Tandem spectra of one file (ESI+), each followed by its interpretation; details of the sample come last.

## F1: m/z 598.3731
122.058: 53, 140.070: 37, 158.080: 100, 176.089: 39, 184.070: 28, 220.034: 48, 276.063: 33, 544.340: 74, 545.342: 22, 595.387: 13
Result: Mass differences fit 3 H2O to 544.340. No confident formula. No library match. RT = 7.7 min

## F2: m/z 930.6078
188.090: 10 <C8H14NO4+>, 220.035: 8 <C7H11NO5P+>, 290.040: 12, 326.060: 22, 341.305: 17 <C21H41O3+>, 625.523: 9, 627.534: 100 <C41H71O4+>, 628.539: 43, 629.541: 13, 846.564: 6
Result: Tentatively CCCCCC=CCC=CCC=CCC=CCCCC(=O)OC(COC(=O)CCCCCCCCCCCCCCCCC)COP(=O)(O)OCCNCC1(O)OCC(O)C(O)C1O or a related isomer (C49H88NO13P, [M+H]+). Class: Glycerophospholipids. Estimated probability 0.52. RT = 13.1 min

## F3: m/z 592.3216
86.096: 4 <C5H12N+>, 104.107: 21 <C5H14NO+>, 129.101: 5, 146.977: 5, 184.073: 27, 409.256: 34, 533.248: 100 <C23H43NaO10P+ (loss of C3H9N)>, 534.254: 26, 535.255: 5, 592.321: 27 <C26H52NNaO10P+ precursor>
Result: Tentatively the lipid LPC 18:1;O3 (C26H52NO10P, [M+Na]+). Another ion of the same compound would help confirm this. Estimated probability 0.85. RT = 4.6 min

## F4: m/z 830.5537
184.072: 100, 647.486: 74, 648.489: 29, 649.493: 7, 771.479: 70 <C39H73NaO11P+ (loss of C3H9N)>, 772.483: 32, 773.492: 9 <C39H75NaO11P+ (loss of C3H7N)>, 827.546: 7, 828.042: 7, 830.553: 75 <C42H82NNaO11P+ precursor>
Result: Ion formula probably C42H82NNaO11P+. Estimated probability 0.81. RT = 8.1 min

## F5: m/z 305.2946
122.081: 6, 123.090: 18 <C7H11N2+ (loss of C13H26)>, 135.090: 5 <C8H11N2+ (loss of C12H26)>, 149.105: 4 <C9H13N2+ (loss of C11H24)>, 290.267: 4, 305.294: 100 <C20H37N2+ precursor>
Result: Ion formula probably C20H37N2+. Estimated probability 0.64. RT = 10.0 min

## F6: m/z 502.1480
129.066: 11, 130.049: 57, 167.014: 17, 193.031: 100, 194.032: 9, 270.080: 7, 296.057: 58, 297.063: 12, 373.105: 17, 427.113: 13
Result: Mass differences fit C2H5NO2 to 427.113, C5H7NO3 to 373.105. No confident formula. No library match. RT = 3.3 min

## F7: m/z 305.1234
80.050: 16 <C5H6N+>, 110.071: 50 <C5H8N3+ (loss of C9H9NO4)>, 122.059: 100 <C7H8NO+ (loss of C7H9N3O3)>, 123.062: 8, 150.053: 15 <C8H8NO2+ (loss of C6H9N3O2)>, 156.076: 22 <C6H10N3O2+ (loss of C8H7NO2)>, 160.085: 11 <C9H10N3+ (loss of C5H7NO4)>, 172.086: 15 <C10H10N3+ (loss of C4H7NO4)>, 214.096: 12 <C12H12N3O+ (loss of C2H5NO3)>, 231.123: 33 <C12H15N4O+ (loss of C2H2O3)>
Result: C14H17N4O4+; most likely C14H16N4O4 as [M+H]+. No structure assigned. Class: Carboxylic acids and derivatives. Estimated probability 0.83. RT = 0.8 min.
Candidates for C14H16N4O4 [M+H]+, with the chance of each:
- O=Cc1cccn1CCC(=O)NC(Cc1cnc[nH]1)C(=O)O (in silico) 0.14
- CC(=O)c1cccn1CC(=O)NC(Cc1cnc[nH]1)C(=O)O (in silico) 0.03
- not listed 0.83

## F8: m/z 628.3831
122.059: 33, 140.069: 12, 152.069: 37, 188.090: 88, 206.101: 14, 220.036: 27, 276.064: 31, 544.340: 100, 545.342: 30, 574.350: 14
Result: Mass differences fit 3 H2O to 574.350. Tentative formulas, best first: C36H54NO8+ (94% of fragment height). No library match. RT = 7.5 min

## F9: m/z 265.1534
72.081: 47 <C4H10N+ (loss of C10H11NO3)>, 73.084: 4, 103.053: 4 <C8H7+ (loss of C6H14N2O3)>, 120.079: 100 <C8H10N+ (loss of C6H11NO3)>, 121.084: 6, 130.998: 4, 146.997: 4, 166.085: 19 <C9H12NO2+ (loss of C5H9NO)>, 167.085: 3
Result: C14H21N2O3+; most likely C14H20N2O3 as [M+H]+. No structure assigned. Class: Carboxylic acids and derivatives. Estimated probability 1.00. RT = 2.3 min.
Candidates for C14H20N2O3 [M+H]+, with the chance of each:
- Valylphenylalanine, CC(C)C(N)C(=O)NC(Cc1ccccc1)C(=O)O 0.10
- not listed 0.90

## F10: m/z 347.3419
136.099: 5, 137.106: 22 <C8H13N2+>, 138.111: 4, 149.107: 2 <C9H13N2+ (loss of C14H30)>, 150.113: 3, 347.341: 100 <C23H43N2+ precursor>
Result: Ion formula probably C23H43N2+. Estimated probability 0.76. RT = 10.9 min

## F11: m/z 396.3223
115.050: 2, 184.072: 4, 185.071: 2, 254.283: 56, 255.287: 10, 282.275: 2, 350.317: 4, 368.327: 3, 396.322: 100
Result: Tentative formulas, best first: C22H42N3O3+ (85% of fragment height). The first would be C22H41N3O3 as [M+H]+. If C22H42N3O3+: peaks explained: 368.327 C21H42N3O2+, 350.317 C21H40N3O+, 282.275 C18H36NO+, 254.283 C17H36N+. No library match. RT = 7.5 min

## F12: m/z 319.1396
94.065: 8 <C6H8N+>, 110.071: 33 <C5H8N3+>, 122.059: 100 <C7H8NO+ (loss of C8H11N3O3)>, 136.074: 24, 156.076: 25 <C6H10N3O2+ (loss of C9H9NO2)>, 172.085: 9 <C10H10N3+ (loss of C5H9NO4)>, 213.111: 6, 214.097: 14 <C12H12N3O+ (loss of C3H7NO3)>, 231.122: 43 <C12H15N4O+ (loss of C3H4O3)>, 277.125: 8 <C13H17N4O3+ (loss of C2H2O)>
Result: C15H19N4O4+; most likely C15H18N4O4 as [M+H]+. No structure assigned. Class: Carboxylic acids and derivatives. Estimated probability 0.87. RT = 1.5 min.
Candidates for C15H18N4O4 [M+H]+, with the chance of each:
- CC(=O)c1cccn1CCC(=O)NC(Cc1cnc[nH]1)C(=O)O (in silico) 0.17
- not listed 0.83

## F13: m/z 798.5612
184.072: 100, 185.075: 6, 613.482: 12, 614.482: 4, 737.474: 12, 738.479: 5, 780.554: 4 <C44H79NO8P+ (loss of H2O)>, 781.560: 3, 796.546: 8, 798.561: 3 <C44H81NO9P+ precursor>
Result: Probably PC 36:4;O, C44H80NO9P, as [M+H]+. Estimated probability 0.80. RT = 9.3 min

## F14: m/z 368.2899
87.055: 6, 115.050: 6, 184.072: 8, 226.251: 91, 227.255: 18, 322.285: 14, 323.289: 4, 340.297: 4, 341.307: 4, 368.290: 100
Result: Mass differences fit CH2O2 to 322.285. Tentative formulas, best first: C20H38N3O3+ (80% of fragment height). The first would be C20H37N3O3 as [M+H]+. If C20H38N3O3+: peaks explained: 340.297 C19H38N3O2+, 322.285 C19H36N3O+, 226.251 C15H32N+, 115.050 C4H7N2O2+, 87.055 C3H7N2O+. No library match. RT = 6.9 min

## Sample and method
Source given for the study: food metagenome
Acquired on: maXis
Method: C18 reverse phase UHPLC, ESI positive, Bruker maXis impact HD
Setting: solid material, frozen
Material: Beef_steaks_and_meat_cooked
Extract: ethanol-water (19:1)
Study: GFOP - Food - Beverage - Data set 1
Keywords: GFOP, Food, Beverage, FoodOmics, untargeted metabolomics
